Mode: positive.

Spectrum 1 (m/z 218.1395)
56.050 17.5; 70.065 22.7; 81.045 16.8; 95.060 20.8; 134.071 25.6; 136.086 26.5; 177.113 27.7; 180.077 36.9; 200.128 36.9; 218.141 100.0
The ion is C11H16N5+. This scan alone may not settle the call. RT = 5.1 min.
Fragment ions: m/z 218.141 C11H16N5+ precursor | m/z 136.086 C7H10N3+ (C4H6N2 lost) | m/z 134.071 C7H8N3+ (C4H8N2 lost) | m/z 95.060 C5H7N2+ | m/z 81.045 C4H5N2+ | m/z 70.065 C4H8N+ | m/z 56.050 C3H6N+

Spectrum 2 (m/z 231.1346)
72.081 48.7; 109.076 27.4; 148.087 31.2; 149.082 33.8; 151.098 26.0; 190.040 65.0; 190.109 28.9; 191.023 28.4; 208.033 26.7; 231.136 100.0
Ion formula probably C11H15N6+. Another ion of the same compound would help confirm this. RT = 5.1 min.
Fragment ions: m/z 231.136 C11H15N6+ precursor | m/z 190.109 C9H12N5+ (C2H3N lost) | m/z 151.098 C7H11N4+ (C4H4N2 lost) | m/z 149.082 C7H9N4+ (C4H6N2 lost) | m/z 148.087 C8H10N3+ (C3H5N3 lost) | m/z 109.076 C6H9N2+ | m/z 72.081 C4H10N+

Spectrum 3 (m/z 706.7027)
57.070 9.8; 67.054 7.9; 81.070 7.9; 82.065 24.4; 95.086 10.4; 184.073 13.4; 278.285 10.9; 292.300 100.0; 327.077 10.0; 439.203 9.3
A weak lead: Cer 46:1;O2, C46H91NO3, [M+H]+. RT = 5.1 min.
Fragment ions: m/z 292.300 C20H38N+ | m/z 278.285 C19H36N+ | m/z 95.086 C7H11+ | m/z 82.065 C5H8N+ | m/z 81.070 C6H9+ | m/z 67.054 C5H7+ | m/z 57.070 C4H9+

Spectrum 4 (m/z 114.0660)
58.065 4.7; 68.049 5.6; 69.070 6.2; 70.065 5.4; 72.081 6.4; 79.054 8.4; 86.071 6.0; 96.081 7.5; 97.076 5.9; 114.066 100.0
The ion is C4H8N3O+. RT = 5.2 min

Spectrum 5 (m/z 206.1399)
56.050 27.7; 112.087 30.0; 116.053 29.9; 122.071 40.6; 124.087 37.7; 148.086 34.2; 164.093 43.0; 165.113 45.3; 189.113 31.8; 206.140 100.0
Ion formula probably C10H16N5+. RT = 5.2 min.
Fragment ions: m/z 206.140 C10H16N5+ precursor | m/z 189.113 C10H13N4+ (NH3 lost) | m/z 165.113 C8H13N4+ (C2H3N lost) | m/z 164.093 C7H10N5+ (C3H6 lost) | m/z 148.086 C8H10N3+ (C2H6N2 lost) | m/z 124.087 C6H10N3+ (C4H6N2 lost) | m/z 122.071 C6H8N3+ (C4H8N2 lost) | m/z 112.087 C5H10N3+ (C5H6N2 lost) | m/z 56.050 C3H6N+

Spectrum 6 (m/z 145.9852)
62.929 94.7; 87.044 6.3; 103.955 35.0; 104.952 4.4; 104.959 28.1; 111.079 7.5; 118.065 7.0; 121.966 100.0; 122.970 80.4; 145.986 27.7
Reads as inorganic or metal-containing ion. RT = 5.2 min

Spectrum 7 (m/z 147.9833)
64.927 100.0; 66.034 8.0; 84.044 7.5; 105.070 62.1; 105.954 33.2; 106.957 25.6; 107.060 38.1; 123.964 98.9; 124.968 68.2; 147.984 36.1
Reads as inorganic or metal-containing ion. RT = 5.2 min

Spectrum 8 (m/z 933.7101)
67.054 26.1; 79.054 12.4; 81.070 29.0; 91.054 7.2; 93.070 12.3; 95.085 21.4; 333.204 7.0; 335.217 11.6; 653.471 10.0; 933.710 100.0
Ion formula probably C57H98NaO8+. RT = 5.2 min.
Fragment ions: m/z 933.710 C57H98NaO8+ precursor | m/z 333.204 C18H30NaO4+ | m/z 95.085 C7H11+ | m/z 93.070 C7H9+ | m/z 91.054 C7H7+ | m/z 81.070 C6H9+ | m/z 79.054 C6H7+ | m/z 67.054 C5H7+

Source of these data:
Organism: Mus musculus
Mass spectrometer: Q Exactive
Material: stomach tissue
Time: 12 days
Method: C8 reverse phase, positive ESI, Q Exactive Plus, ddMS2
Stomach position: right
Health: Chagas disease (infected)
Title: Mice GIMap Stomach Positive
